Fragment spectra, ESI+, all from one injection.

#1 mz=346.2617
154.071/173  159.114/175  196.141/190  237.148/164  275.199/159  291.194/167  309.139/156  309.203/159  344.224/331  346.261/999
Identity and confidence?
Ion formula probably C18H36NO5+. A better scan would help confirm this. Much of the strong signal is not assigned to this ion. It comes off at 238 s.

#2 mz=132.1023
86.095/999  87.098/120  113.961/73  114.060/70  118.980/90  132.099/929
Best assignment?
Formula candidates: C6H14NO2+ (46% of fragment height). Small ions: 86.095 C5H12N+. Commonly read as 86.095 (leucine or isoleucine immonium), though other structures fit. It comes off at 238 s.

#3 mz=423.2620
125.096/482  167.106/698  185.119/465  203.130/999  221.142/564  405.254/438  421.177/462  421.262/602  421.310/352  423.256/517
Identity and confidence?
Precursor loses H2O to 405.254. It comes off at 235 s.

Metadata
Organism: Mus musculus
Acquired on: maXis
Time: 6 months
Method: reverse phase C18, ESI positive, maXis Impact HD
Extract: ethanol-water (9:1)
Treatment: normal chow diet
Genotype: Cd8a knockout
Antibiotics: none
Health: NASH, CD8KO
Strain: C57Bl/6
Material: feces
Study: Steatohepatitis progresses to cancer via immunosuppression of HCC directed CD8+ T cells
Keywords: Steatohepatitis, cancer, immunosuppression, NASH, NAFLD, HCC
